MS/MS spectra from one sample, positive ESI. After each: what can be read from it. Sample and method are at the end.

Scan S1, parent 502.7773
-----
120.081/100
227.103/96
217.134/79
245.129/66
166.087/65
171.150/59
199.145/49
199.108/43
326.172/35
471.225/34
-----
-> Fragments with one fitting formula: 171.150 C9H19N2O+, 120.081 C8H10N+. Possible markers: 120.081 (phenylalanine immonium). Formula: undetermined. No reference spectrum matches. Elutes at 4.7 min.

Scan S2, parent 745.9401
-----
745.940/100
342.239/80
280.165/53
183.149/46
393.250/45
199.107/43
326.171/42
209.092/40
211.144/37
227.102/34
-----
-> Formula: undetermined. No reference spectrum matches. Elutes at 4.7 min.

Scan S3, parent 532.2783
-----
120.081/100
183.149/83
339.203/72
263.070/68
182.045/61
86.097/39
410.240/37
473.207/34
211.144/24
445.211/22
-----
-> Fragments with one fitting formula: 120.081 C8H10N+, 86.097 C5H12N+. Possible markers: 120.081 (phenylalanine immonium), 86.097 (leucine or isoleucine immonium). Formula: undetermined. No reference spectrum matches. Elutes at 4.7 min.

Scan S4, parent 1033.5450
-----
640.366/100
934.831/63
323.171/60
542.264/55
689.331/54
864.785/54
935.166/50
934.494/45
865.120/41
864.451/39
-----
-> Tentative composition C51H83O21+. The selected precursor is its M+2 isotope peak. Elutes at 4.7 min.

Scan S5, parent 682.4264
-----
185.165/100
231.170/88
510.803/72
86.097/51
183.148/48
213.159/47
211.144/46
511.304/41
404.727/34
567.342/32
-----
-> Fragments with one fitting formula: 86.097 C5H12N+. Possible markers: 86.097 (leucine or isoleucine immonium). Formula: undetermined. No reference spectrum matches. Elutes at 4.8 min.

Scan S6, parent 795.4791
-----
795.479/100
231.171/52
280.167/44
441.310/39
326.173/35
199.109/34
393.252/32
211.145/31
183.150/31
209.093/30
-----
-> Formula: undetermined. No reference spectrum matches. Elutes at 4.8 min.

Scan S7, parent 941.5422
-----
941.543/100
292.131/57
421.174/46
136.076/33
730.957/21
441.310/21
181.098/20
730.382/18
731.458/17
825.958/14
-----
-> Fragments with one fitting formula: 136.076 C8H10NO+. Possible markers: 136.076 (tyrosine immonium). Formula: undetermined. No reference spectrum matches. Elutes at 4.8 min.

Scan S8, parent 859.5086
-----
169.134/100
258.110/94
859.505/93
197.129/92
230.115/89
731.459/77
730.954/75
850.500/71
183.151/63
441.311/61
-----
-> Fragments with one fitting formula: 169.134 C9H17N2O+. Formula: undetermined. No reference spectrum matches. Elutes at 4.8 min.

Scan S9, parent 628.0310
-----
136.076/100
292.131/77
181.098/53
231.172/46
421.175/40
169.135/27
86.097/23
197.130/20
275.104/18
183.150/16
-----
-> Fragments with one fitting formula: 136.076 C8H10NO+. Possible markers: 136.076 (tyrosine immonium). Formula: undetermined. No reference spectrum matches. Elutes at 4.8 min.

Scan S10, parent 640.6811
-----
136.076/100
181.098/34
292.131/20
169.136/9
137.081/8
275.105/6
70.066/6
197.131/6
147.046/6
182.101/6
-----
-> Fragments with one fitting formula: 136.076 C8H10NO+. Possible markers: 136.076 (tyrosine immonium). Formula: undetermined. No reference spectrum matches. Elutes at 4.9 min.

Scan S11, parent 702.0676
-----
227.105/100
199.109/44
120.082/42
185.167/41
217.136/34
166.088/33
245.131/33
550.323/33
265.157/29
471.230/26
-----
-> Formula: undetermined. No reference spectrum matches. Elutes at 5.3 min.

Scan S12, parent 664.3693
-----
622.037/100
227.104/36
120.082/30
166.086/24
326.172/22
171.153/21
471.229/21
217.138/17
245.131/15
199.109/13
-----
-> Fragments with one fitting formula: 120.082 C8H10N+. Possible markers: 120.082 (phenylalanine immonium). Formula: undetermined. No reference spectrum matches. Elutes at 5.6 min.

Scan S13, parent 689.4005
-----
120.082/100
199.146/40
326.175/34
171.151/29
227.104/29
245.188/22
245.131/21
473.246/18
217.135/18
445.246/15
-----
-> Formula: undetermined. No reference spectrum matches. Elutes at 5.8 min.

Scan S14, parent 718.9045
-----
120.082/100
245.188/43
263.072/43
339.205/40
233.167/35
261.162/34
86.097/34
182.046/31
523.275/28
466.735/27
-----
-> Fragments with one fitting formula: 120.082 C8H10N+, 86.097 C5H12N+. Possible markers: 120.082 (phenylalanine immonium), 86.097 (leucine or isoleucine immonium). Formula: undetermined. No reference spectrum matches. Elutes at 5.9 min.

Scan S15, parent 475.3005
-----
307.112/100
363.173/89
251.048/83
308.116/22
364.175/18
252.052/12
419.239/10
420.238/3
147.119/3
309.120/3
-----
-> Likely formula C28H43O4P ([M+H]+, ion C28H44O4P+). Elutes at 8.3 min.

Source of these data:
Source given for the study: food metagenome
Instrument: maXis
Extract: ethanol-water (19:1)
Setting: solid material, frozen
Material: Cheese_sheep_soft
Method: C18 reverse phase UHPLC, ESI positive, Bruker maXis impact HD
Study: GFOP - Food - Beverage - Data set 1
